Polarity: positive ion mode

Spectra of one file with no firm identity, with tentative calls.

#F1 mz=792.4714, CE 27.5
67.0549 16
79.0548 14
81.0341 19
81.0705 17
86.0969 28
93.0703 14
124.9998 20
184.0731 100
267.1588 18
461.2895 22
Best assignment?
Fragments with one fitting formula: 93.0703 C7H9+, 86.0969 C5H12N+, 81.0705 C6H9+, 81.0341 C5H5O+, 79.0548 C6H7+.

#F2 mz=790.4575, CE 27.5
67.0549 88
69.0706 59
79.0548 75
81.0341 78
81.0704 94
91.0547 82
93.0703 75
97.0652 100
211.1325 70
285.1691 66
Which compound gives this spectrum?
Fragments with one fitting formula: 97.0652 C6H9O+, 93.0703 C7H9+, 91.0547 C7H7+, 81.0704 C6H9+, 81.0341 C5H5O+, 79.0548 C6H7+, 69.0706 C5H9+. Possible markers: 91.0547 (benzyl or tropylium).

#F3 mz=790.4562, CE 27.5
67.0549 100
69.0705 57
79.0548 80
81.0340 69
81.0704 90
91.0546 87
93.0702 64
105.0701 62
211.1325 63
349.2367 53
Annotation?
Fragments with one fitting formula: 105.0701 C8H9+, 93.0702 C7H9+, 91.0546 C7H7+, 81.0704 C6H9+, 81.0340 C5H5O+, 79.0548 C6H7+, 69.0705 C5H9+, 67.0549 C5H7+. Possible markers: 91.0546 (benzyl or tropylium).

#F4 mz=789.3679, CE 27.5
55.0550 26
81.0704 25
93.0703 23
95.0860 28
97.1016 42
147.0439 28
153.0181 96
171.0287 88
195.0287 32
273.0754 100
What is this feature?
Fragments with one fitting formula: 97.1016 C7H13+, 95.0860 C7H11+, 93.0703 C7H9+, 81.0704 C6H9+.

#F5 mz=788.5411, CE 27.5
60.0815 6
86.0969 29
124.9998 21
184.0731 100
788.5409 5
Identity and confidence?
Probably PS 36:2, C42H78NO10P, as [M+H]+. Estimated probability 0.84.
Assigned peaks: m/z 60.0815 C3H10N+; m/z 86.0969 C5H12N+; m/z 124.9998 C2H6O4P+; m/z 184.0731 C5H15NO4P+; m/z 788.5409 C42H79NO10P+ (precursor)

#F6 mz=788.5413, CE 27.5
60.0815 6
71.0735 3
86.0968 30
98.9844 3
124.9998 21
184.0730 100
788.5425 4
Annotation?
Probably PS 36:2, C42H78NO10P, as [M+H]+. Estimated probability 0.84.
Assigned peaks: m/z 60.0815 C3H10N+; m/z 86.0968 C5H12N+; m/z 124.9998 C2H6O4P+; m/z 184.0730 C5H15NO4P+; m/z 788.5425 C42H79NO10P+ (precursor)

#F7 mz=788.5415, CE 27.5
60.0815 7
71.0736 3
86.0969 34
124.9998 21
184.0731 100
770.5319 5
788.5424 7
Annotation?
Probably PS 36:2, C42H78NO10P, as [M+H]+. Estimated probability 0.84.
Assigned peaks: m/z 60.0815 C3H10N+; m/z 86.0969 C5H12N+; m/z 124.9998 C2H6O4P+; m/z 184.0731 C5H15NO4P+; m/z 770.5319 C42H77NO9P+ loss of H2O; m/z 788.5424 C42H79NO10P+ (precursor)

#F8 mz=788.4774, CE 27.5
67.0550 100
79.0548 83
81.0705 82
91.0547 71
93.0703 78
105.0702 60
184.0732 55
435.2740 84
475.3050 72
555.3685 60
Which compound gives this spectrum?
Fragments with one fitting formula: 105.0702 C8H9+, 93.0703 C7H9+, 91.0547 C7H7+, 81.0705 C6H9+, 79.0548 C6H7+. Possible markers: 91.0547 (benzyl or tropylium).

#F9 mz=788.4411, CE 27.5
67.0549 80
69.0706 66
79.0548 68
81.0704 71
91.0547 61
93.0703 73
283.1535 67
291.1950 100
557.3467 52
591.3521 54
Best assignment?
Fragments with one fitting formula: 93.0703 C7H9+, 91.0547 C7H7+, 81.0704 C6H9+, 79.0548 C6H7+, 69.0706 C5H9+. Possible markers: 91.0547 (benzyl or tropylium).

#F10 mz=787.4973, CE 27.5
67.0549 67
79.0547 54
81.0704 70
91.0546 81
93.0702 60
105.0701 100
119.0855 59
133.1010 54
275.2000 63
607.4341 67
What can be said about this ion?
Neutral losses: C6H12O6 to 607.4341. Fragments with one fitting formula: 133.1010 C10H13+, 119.0855 C9H11+, 105.0701 C8H9+, 93.0702 C7H9+, 91.0546 C7H7+, 81.0704 C6H9+, 79.0547 C6H7+, 67.0549 C5H7+. Possible markers: 91.0546 (benzyl or tropylium).

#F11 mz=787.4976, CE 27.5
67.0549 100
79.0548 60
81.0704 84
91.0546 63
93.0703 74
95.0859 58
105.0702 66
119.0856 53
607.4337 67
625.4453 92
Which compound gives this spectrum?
Neutral losses: C6H10O5 to 625.4453, C6H12O6 to 607.4337. Fragments with one fitting formula: 119.0856 C9H11+, 105.0702 C8H9+, 95.0859 C7H11+, 93.0703 C7H9+, 91.0546 C7H7+, 81.0704 C6H9+, 79.0548 C6H7+. Possible markers: 91.0546 (benzyl or tropylium).

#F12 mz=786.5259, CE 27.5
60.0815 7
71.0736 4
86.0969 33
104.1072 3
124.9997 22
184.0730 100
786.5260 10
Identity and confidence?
Probably PC 34:4;O2, C42H76NO10P, as [M+H]+. Estimated probability 0.80.
Assigned peaks: m/z 60.0815 C3H10N+; m/z 86.0969 C5H12N+; m/z 124.9997 C2H6O4P+; m/z 184.0730 C5H15NO4P+; m/z 786.5260 C42H77NO10P+ (precursor)

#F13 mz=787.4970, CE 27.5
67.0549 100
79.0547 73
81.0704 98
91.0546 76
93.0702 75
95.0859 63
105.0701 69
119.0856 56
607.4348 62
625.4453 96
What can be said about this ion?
Neutral losses: C6H10O5 to 625.4453, C6H12O6 to 607.4348. Fragments with one fitting formula: 119.0856 C9H11+, 105.0701 C8H9+, 95.0859 C7H11+, 93.0702 C7H9+, 91.0546 C7H7+, 81.0704 C6H9+, 79.0547 C6H7+, 67.0549 C5H7+. Possible markers: 91.0546 (benzyl or tropylium).

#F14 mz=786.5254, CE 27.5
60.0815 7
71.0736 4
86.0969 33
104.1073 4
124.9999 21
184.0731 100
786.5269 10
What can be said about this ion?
Probably PC 34:4;O2, C42H76NO10P, as [M+H]+. Estimated probability 0.80.
Assigned peaks: m/z 60.0815 C3H10N+; m/z 86.0969 C5H12N+; m/z 124.9999 C2H6O4P+; m/z 184.0731 C5H15NO4P+; m/z 786.5269 C42H77NO10P+ (precursor)

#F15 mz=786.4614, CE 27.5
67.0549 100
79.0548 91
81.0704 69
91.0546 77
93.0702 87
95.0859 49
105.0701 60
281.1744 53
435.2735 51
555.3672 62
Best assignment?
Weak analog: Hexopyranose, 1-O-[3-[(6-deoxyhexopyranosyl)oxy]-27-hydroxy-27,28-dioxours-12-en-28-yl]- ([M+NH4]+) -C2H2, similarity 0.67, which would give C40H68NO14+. Fragments with one fitting formula: 105.0701 C8H9+, 95.0859 C7H11+, 93.0702 C7H9+, 91.0546 C7H7+, 81.0704 C6H9+, 79.0548 C6H7+, 67.0549 C5H7+. Possible markers: 91.0546 (benzyl or tropylium).

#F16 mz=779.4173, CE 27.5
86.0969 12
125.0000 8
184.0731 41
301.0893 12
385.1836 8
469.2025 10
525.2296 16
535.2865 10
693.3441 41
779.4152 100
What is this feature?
Fragments with one fitting formula: 86.0969 C5H12N+.

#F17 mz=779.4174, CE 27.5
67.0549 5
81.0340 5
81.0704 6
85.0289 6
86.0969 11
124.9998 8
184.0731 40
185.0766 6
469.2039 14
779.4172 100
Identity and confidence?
Fragments with one fitting formula: 86.0969 C5H12N+, 85.0289 C4H5O2+, 81.0704 C6H9+, 81.0340 C5H5O+, 67.0549 C5H7+.

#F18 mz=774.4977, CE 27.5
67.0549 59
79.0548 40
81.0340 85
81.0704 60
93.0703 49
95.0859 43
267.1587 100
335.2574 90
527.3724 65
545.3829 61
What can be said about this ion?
Fragments with one fitting formula: 95.0859 C7H11+, 93.0703 C7H9+, 81.0704 C6H9+, 81.0340 C5H5O+, 79.0548 C6H7+.

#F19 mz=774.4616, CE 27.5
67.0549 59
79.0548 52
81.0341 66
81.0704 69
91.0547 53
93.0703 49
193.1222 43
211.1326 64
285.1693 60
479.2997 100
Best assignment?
Likely formula C39H64O14 ([M+NH4]+, ion C39H68NO14+). Estimated probability 0.81.
Assigned peaks: m/z 67.0549 C5H7+; m/z 79.0548 C6H7+; m/z 81.0341 C5H5O+; m/z 81.0704 C6H9+; m/z 91.0547 C7H7+; m/z 93.0703 C7H9+; m/z 193.1222 C12H17O2+; m/z 211.1326 C12H19O3+; m/z 285.1693 C15H25O5+; m/z 479.2997 C27H43O7+

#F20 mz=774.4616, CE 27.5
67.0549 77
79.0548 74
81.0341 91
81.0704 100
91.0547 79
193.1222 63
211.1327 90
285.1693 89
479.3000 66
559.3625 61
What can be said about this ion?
Likely formula C39H64O14 ([M+NH4]+, ion C39H68NO14+). Estimated probability 0.81.
Assigned peaks: m/z 67.0549 C5H7+; m/z 79.0548 C6H7+; m/z 81.0341 C5H5O+; m/z 81.0704 C6H9+; m/z 91.0547 C7H7+; m/z 193.1222 C12H17O2+; m/z 211.1327 C12H19O3+; m/z 285.1693 C15H25O5+; m/z 479.3000 C27H43O7+

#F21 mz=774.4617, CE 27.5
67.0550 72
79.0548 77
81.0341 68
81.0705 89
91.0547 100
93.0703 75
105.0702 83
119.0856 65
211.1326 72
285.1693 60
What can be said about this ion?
Likely formula C39H64O14 ([M+NH4]+, ion C39H68NO14+). Estimated probability 0.81.
Assigned peaks: m/z 67.0550 C5H7+; m/z 79.0548 C6H7+; m/z 81.0341 C5H5O+; m/z 81.0705 C6H9+; m/z 91.0547 C7H7+; m/z 93.0703 C7H9+; m/z 105.0702 C8H9+; m/z 119.0856 C9H11+; m/z 211.1326 C12H19O3+; m/z 285.1693 C15H25O5+

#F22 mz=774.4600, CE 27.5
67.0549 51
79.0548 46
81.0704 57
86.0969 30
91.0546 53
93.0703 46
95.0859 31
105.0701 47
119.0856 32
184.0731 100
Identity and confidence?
Fragments with one fitting formula: 119.0856 C9H11+, 105.0701 C8H9+, 95.0859 C7H11+, 93.0703 C7H9+, 91.0546 C7H7+, 86.0969 C5H12N+, 81.0704 C6H9+, 79.0548 C6H7+, 67.0549 C5H7+. Possible markers: 91.0546 (benzyl or tropylium).

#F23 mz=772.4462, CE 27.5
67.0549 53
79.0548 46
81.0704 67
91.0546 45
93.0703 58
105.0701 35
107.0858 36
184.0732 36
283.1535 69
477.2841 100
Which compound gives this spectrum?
Fragments with one fitting formula: 107.0858 C8H11+, 105.0701 C8H9+, 93.0703 C7H9+, 91.0546 C7H7+, 81.0704 C6H9+, 79.0548 C6H7+, 67.0549 C5H7+. Possible markers: 91.0546 (benzyl or tropylium).

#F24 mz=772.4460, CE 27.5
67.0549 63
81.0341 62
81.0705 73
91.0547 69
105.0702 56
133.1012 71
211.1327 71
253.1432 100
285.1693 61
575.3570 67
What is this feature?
Likely formula C39H62O14 ([M+NH4]+, ion C39H66NO14+). Estimated probability 0.81.
Assigned peaks: m/z 67.0549 C5H7+; m/z 81.0341 C5H5O+; m/z 81.0705 C6H9+; m/z 91.0547 C7H7+; m/z 105.0702 C8H9+; m/z 133.1012 C10H13+; m/z 211.1327 C12H19O3+; m/z 253.1432 C14H21O4+; m/z 285.1693 C15H25O5+; m/z 575.3570 C33H51O8+

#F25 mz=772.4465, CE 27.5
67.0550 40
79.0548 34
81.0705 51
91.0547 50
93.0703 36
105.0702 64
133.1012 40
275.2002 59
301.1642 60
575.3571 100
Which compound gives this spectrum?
Likely formula C39H62O14 ([M+NH4]+, ion C39H66NO14+). Estimated probability 0.79.
Assigned peaks: m/z 67.0550 C5H7+; m/z 79.0548 C6H7+; m/z 81.0705 C6H9+; m/z 91.0547 C7H7+; m/z 93.0703 C7H9+; m/z 105.0702 C8H9+; m/z 133.1012 C10H13+; m/z 275.2002 C18H27O2+; m/z 301.1642 C15H25O6+; m/z 575.3571 C33H51O8+

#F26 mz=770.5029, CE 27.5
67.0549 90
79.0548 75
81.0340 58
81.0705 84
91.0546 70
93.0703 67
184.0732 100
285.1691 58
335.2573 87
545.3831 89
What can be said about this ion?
Fragments with one fitting formula: 93.0703 C7H9+, 91.0546 C7H7+, 81.0705 C6H9+, 81.0340 C5H5O+, 79.0548 C6H7+. Possible markers: 91.0546 (benzyl or tropylium).

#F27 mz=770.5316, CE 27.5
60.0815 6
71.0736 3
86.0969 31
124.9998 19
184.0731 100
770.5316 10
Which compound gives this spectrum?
A weak lead: PC 34:4;O, C42H76NO9P, [M+H]+. Estimated probability 0.69.
Assigned peaks: m/z 60.0815 C3H10N+; m/z 86.0969 C5H12N+; m/z 124.9998 C2H6O4P+; m/z 184.0731 C5H15NO4P+; m/z 770.5316 C42H77NO9P+ (precursor)

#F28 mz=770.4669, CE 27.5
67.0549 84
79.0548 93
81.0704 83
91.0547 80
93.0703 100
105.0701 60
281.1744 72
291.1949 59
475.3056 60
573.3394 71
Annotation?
Fragments with one fitting formula: 105.0701 C8H9+, 93.0703 C7H9+, 91.0547 C7H7+, 81.0704 C6H9+, 79.0548 C6H7+. Possible markers: 91.0547 (benzyl or tropylium).

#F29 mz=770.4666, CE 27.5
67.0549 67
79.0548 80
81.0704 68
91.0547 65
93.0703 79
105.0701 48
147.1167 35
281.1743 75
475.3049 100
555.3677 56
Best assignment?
Fragments with one fitting formula: 147.1167 C11H15+, 105.0701 C8H9+, 93.0703 C7H9+, 91.0547 C7H7+, 81.0704 C6H9+, 79.0548 C6H7+. Possible markers: 91.0547 (benzyl or tropylium).

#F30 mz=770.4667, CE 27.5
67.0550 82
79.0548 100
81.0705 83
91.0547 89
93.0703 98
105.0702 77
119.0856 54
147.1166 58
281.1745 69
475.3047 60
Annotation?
Fragments with one fitting formula: 147.1166 C11H15+, 119.0856 C9H11+, 105.0702 C8H9+, 93.0703 C7H9+, 91.0547 C7H7+, 81.0705 C6H9+, 79.0548 C6H7+. Possible markers: 91.0547 (benzyl or tropylium).

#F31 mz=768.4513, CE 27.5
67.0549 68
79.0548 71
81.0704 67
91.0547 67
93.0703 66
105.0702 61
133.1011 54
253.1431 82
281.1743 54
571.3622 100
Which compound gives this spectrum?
Likely formula C40H62O13 ([M+NH4]+, ion C40H66NO13+). Estimated probability 0.77.
Assigned peaks: m/z 67.0549 C5H7+; m/z 79.0548 C6H7+; m/z 81.0704 C6H9+; m/z 91.0547 C7H7+; m/z 93.0703 C7H9+; m/z 105.0702 C8H9+; m/z 133.1011 C10H13+; m/z 253.1431 C14H21O4+; m/z 281.1743 C16H25O4+; m/z 571.3622 C34H51O7+

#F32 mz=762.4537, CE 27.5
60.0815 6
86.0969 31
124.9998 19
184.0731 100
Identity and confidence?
Best ion formula, uncertain: C38H69NO12P+. Likely class: Glycerophospholipids. Estimated probability 0.83.
Assigned peaks: m/z 60.0815 C3H10N+; m/z 86.0969 C5H12N+; m/z 124.9998 C2H6O4P+; m/z 184.0731 C5H15NO4P+

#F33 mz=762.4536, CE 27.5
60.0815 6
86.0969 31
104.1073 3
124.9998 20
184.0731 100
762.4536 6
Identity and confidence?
Best ion formula, uncertain: C38H69NO12P+. Likely class: Glycerophospholipids. Estimated probability 0.83.
Assigned peaks: m/z 60.0815 C3H10N+; m/z 86.0969 C5H12N+; m/z 124.9998 C2H6O4P+; m/z 184.0731 C5H15NO4P+; m/z 762.4536 C38H69NO12P+ (precursor)

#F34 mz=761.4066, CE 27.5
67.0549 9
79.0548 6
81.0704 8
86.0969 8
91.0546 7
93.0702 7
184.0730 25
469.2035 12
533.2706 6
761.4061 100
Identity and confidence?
Fragments with one fitting formula: 93.0702 C7H9+, 91.0546 C7H7+, 86.0969 C5H12N+, 81.0704 C6H9+, 79.0548 C6H7+, 67.0549 C5H7+. Possible markers: 91.0546 (benzyl or tropylium).
